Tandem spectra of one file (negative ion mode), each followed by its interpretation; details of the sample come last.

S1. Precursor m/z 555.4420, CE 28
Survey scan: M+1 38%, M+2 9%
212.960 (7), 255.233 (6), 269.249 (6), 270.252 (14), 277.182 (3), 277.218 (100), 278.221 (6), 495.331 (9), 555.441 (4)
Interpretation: Tentative composition C36H59O4-. Eluted at 5.9 min.
Annotated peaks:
  m/z 555.441 C36H59O4- (precursor)
  m/z 277.218 C18H29O2-
  m/z 269.249 C17H33O2-
  m/z 255.233 C16H31O2-

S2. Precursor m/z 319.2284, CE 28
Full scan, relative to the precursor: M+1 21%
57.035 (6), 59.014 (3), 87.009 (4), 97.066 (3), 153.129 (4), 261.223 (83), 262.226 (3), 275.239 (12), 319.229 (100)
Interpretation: Tentatively the lipid FA 20:4;O (C20H32O3, [M-H]-). Eluted at 5.9 min.
Annotated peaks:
  m/z 319.229 C20H31O3- (precursor)
  m/z 275.239 C19H31O- loss of CO2
  m/z 261.223 C18H29O- loss of C2H2O2
  m/z 153.129 C10H17O-
  m/z 97.066 C6H9O-
  m/z 87.009 C3H3O3-
  m/z 57.035 C3H5O-

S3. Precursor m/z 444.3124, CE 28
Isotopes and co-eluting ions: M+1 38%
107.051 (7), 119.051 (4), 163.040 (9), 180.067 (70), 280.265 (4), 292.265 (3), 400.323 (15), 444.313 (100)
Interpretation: Tentatively the lipid FA 18:1 amide of tyrosine (C27H43NO4, [M-H]-). Eluted at 5.9 min.
Annotated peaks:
  m/z 444.313 C27H42NO4- (precursor)
  m/z 400.323 C26H42NO2- loss of CO2
  m/z 292.265 C19H34NO-
  m/z 280.265 C18H34NO-
  m/z 180.067 C9H10NO3-
  m/z 163.040 C9H7O3-
  m/z 119.051 C8H7O-
  m/z 107.051 C7H7O-

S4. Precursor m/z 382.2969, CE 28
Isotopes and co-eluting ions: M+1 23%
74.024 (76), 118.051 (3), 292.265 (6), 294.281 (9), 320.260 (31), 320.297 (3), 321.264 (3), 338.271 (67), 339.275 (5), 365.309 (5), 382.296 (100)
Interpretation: Probably FA 18:1 amide of threonine, C22H41NO4, as [M-H]-. Eluted at 5.9 min.
Annotated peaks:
  m/z 382.296 C22H40NO4- (precursor)
  m/z 338.271 C20H36NO3- loss of C2H4O
  m/z 320.260 C20H34NO2- loss of C2H6O2
  m/z 294.281 C19H36NO- loss of C3H4O3
  m/z 292.265 C19H34NO- loss of C3H6O3
  m/z 118.051 C4H8NO3-
  m/z 74.024 C2H4NO2-

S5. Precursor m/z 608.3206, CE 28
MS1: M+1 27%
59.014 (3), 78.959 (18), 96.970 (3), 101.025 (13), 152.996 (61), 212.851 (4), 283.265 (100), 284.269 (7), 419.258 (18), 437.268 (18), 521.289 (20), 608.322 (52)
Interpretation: Tentative composition C28H51NO11P-. Another ion of the same compound would help confirm this. Eluted at 5.9 min.
Annotated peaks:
  m/z 608.322 C28H51NO11P- (precursor)
  m/z 521.289 C25H46O9P- loss of C3H5NO2
  m/z 437.268 C21H42O7P-
  m/z 419.258 C21H40O6P-
  m/z 283.265 C18H35O2-
  m/z 152.996 C3H6O5P-
  m/z 101.025 C4H5O3-
  m/z 78.959 O3P-

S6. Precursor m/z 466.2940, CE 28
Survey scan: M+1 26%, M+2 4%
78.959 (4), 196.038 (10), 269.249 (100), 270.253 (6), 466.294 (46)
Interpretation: Tentatively the lipid FA 18:1 amide of tyrosine (C27H43NO4, [M+Na-2H]-). Another ion of the same compound would help confirm this. Eluted at 5.9 min.
Annotated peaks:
  m/z 466.294 C27H41NNaO4- (precursor)
  m/z 269.249 C17H33O2-
  m/z 196.038 C10H7NNaO2-

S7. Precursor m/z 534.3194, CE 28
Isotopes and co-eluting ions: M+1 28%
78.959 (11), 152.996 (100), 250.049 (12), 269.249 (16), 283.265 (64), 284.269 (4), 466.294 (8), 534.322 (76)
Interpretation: Probably PE 21:1, C26H50NO8P, as [M-H]-. Eluted at 5.9 min.
Annotated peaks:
  m/z 534.322 C26H49NO8P- (precursor)
  m/z 466.294 C22H45NO7P- loss of C4H4O
  m/z 283.265 C18H35O2-
  m/z 269.249 C17H33O2-
  m/z 250.049 C8H13NO6P-
  m/z 152.996 C3H6O5P-
  m/z 78.959 O3P-

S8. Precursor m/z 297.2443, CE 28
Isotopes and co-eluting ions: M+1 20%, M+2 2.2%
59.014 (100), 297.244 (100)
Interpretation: Composition C18H33O3-; not identified further. This scan alone may not settle the call. Eluted at 6.0 min.
Annotated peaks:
  m/z 297.244 C18H33O3- (precursor)
  m/z 59.014 C2H3O2-

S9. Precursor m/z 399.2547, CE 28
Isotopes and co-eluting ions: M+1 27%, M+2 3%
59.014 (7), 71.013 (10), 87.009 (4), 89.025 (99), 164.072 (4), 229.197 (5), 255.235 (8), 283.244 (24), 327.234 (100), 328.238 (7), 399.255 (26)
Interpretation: Tentatively the lipid FA 22:6 ester of lactic acid (C25H36O4, [M-H]-). Eluted at 6.0 min.
Annotated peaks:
  m/z 399.255 C25H35O4- (precursor)
  m/z 327.234 C22H31O2- loss of C3H4O2
  m/z 283.244 C21H31-
  m/z 229.197 C17H25-
  m/z 89.025 C3H5O3-
  m/z 71.013 C3H3O2-
  m/z 59.014 C2H3O2-

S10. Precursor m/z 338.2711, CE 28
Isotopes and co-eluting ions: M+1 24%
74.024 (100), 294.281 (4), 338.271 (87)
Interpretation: Ion C20H36NO3-, likely [M-H]- of C20H37NO3; structure open. Eluted at 6.0 min.
Annotated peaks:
  m/z 338.271 C20H36NO3- (precursor)
  m/z 74.024 C2H4NO2-

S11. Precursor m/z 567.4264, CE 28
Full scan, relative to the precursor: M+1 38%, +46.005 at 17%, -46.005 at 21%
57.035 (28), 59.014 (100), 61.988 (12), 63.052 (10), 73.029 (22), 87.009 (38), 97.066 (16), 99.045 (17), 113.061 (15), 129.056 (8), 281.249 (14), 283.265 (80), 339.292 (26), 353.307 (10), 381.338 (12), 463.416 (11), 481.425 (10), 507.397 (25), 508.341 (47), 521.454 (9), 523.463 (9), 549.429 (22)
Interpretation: Candidate ion formulas, none certain: C33H59O7- (75% of fragment height). Assuming C33H59O7-: assigned ions: 481.425 C30H57O4-, 463.416 C30H55O3-, 381.338 C24H45O3-, 353.307 C22H41O3-, 339.292 C21H39O3-, 283.265 C18H35O2-, 281.249 C18H33O2-, 129.056 C6H9O3-, 113.061 C6H9O2-, 99.045 C5H7O2-, 97.066 C6H9O-, 87.009 C3H3O3-, 73.029 C3H5O2-, 59.014 C2H3O2-, 57.035 C3H5O-. Eluted at 6.0 min.

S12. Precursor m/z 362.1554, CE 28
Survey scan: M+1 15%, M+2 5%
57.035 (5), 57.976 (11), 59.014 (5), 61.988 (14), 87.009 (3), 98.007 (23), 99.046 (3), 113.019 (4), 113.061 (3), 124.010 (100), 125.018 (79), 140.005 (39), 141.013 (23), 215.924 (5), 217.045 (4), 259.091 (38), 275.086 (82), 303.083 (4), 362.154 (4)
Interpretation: Candidate ion formulas, none certain: C18H24N3O3S- (90% of fragment height). Eluted at 6.0 min.

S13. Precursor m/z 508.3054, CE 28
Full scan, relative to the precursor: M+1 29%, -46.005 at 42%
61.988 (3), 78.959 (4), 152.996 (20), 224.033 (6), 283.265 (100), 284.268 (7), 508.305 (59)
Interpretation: Tentative composition C29H43NNaO5-. Another ion of the same compound would help confirm this. Eluted at 6.0 min.
Annotated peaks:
  m/z 508.305 C29H43NNaO5- (precursor)
  m/z 283.265 C18H35O2-
  m/z 224.033 C11H7NNaO3-

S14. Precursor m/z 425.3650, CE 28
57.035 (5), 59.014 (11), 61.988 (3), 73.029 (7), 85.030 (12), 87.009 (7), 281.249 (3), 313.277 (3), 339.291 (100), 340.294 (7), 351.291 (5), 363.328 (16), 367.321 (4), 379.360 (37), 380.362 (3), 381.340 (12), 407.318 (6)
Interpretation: Losses from the precursor: CH2O2 to 379.360. Candidate ion formulas, none certain: C26H49O4- (77% of fragment height). Assuming C26H49O4-: fragment formulas: 379.360 C25H47O2-, 367.321 C23H43O3-, 363.328 C24H43O2-, 351.291 C22H39O3-, 339.291 C21H39O3-, 87.009 C3H3O3-, 85.030 C4H5O2-, 73.029 C3H5O2-, 59.014 C2H3O2-, 57.035 C3H5O-. The spectrum may be mixed. Eluted at 6.0 min.

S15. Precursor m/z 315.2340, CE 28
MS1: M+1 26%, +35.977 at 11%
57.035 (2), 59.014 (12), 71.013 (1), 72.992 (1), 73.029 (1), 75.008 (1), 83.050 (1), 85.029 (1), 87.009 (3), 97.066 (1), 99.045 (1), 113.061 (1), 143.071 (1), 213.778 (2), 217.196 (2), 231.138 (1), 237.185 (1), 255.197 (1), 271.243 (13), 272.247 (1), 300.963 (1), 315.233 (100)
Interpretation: Tentative composition C21H31O2-. Eluted at 6.1 min.
Annotated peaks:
  m/z 315.233 C21H31O2- (precursor)
  m/z 271.243 C20H31- loss of CO2
  m/z 237.185 C15H25O2- loss of C6H6
  m/z 231.138 C15H19O2- loss of C6H12
  m/z 217.196 C16H25- loss of C5H6O2
  m/z 113.061 C6H9O2-
  m/z 99.045 C5H7O2-
  m/z 97.066 C6H9O-
  m/z 85.029 C4H5O2-
  m/z 83.050 C5H7O-
  m/z 73.029 C3H5O2-
  m/z 71.013 C3H3O2-
  m/z 59.014 C2H3O2-
  m/z 57.035 C3H5O-

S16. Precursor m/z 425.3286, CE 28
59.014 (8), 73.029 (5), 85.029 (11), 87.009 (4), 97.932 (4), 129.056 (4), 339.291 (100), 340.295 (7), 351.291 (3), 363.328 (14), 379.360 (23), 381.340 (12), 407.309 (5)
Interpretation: Tentative composition C25H45O5-. Another ion of the same compound would help confirm this. The spectrum may be mixed. Eluted at 6.1 min.
Annotated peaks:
  m/z 363.328 C24H43O2- loss of CH2O3
  m/z 339.291 C21H39O3- loss of C4H6O2
  m/z 129.056 C6H9O3-
  m/z 87.009 C3H3O3-
  m/z 85.029 C4H5O2-
  m/z 73.029 C3H5O2-
  m/z 59.014 C2H3O2-

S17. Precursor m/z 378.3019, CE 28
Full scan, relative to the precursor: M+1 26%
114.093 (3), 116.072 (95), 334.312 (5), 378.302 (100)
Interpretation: Tentatively the lipid FA 18:2 amide of valine (C23H41NO3, [M-H]-). Eluted at 6.1 min.
Annotated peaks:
  m/z 378.302 C23H40NO3- (precursor)
  m/z 334.312 C22H40NO- loss of CO2
  m/z 116.072 C5H10NO2-

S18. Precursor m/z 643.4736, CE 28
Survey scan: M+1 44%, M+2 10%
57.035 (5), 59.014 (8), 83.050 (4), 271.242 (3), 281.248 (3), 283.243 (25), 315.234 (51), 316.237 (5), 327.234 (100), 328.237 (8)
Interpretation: Low-mass fragments fit 59.014 C2H3O2-, 57.035 C3H5O-. Candidate ion formulas, none certain: C35H67N2O6S- (91% of fragment height). Eluted at 6.1 min.

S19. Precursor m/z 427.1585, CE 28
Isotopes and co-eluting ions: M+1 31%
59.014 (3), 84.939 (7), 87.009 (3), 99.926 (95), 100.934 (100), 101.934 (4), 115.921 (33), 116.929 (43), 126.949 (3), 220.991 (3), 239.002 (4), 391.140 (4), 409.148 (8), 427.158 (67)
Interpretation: Reads as iron adduct ion (FeC15H35N2O6S-). Eluted at 6.1 min.

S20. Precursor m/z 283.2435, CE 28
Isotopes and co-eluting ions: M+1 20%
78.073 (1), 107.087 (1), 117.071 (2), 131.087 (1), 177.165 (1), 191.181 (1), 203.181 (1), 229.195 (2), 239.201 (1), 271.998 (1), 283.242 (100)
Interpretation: Tentative composition C21H31-. Possibly formed in the source. Eluted at 6.1 min.
Annotated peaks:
  m/z 283.242 C21H31- (precursor)
  m/z 203.181 C15H23- loss of C6H8
  m/z 191.181 C14H23- loss of C7H8
  m/z 177.165 C13H21-
  m/z 131.087 C10H11-
  m/z 117.071 C9H9-
  m/z 107.087 C8H11-

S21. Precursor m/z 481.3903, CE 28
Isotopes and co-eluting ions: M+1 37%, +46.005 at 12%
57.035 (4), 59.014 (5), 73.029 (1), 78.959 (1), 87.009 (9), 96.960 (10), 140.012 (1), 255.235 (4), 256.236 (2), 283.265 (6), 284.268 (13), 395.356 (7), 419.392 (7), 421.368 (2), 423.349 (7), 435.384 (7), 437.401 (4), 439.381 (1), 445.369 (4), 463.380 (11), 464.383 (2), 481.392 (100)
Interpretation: Tentative composition C29H53O5-. Eluted at 6.1 min.
Annotated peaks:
  m/z 481.392 C29H53O5- (precursor)
  m/z 463.380 C29H51O4- loss of H2O
  m/z 445.369 C29H49O3- loss of 2 H2O
  m/z 439.381 C27H51O4- loss of C2H2O
  m/z 437.401 C28H53O3- loss of CO2
  m/z 435.384 C28H51O3- loss of CH2O2
  m/z 423.349 C26H47O4- loss of C3H6O
  m/z 421.368 C27H49O3- loss of C2H4O2
  m/z 283.265 C18H35O2-
  m/z 87.009 C3H3O3-
  m/z 59.014 C2H3O2-
  m/z 57.035 C3H5O-

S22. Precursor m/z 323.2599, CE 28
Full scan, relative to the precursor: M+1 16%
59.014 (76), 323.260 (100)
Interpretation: Tentative composition C20H35O3-. Eluted at 6.1 min.
Annotated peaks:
  m/z 323.260 C20H35O3- (precursor)
  m/z 59.014 C2H3O2-

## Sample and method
Species: Mus musculus
Mass spectrometer: Thermo Q Exactive HF hybrid Orbitrap
Medium: standard chow diet
Material: liver
Title: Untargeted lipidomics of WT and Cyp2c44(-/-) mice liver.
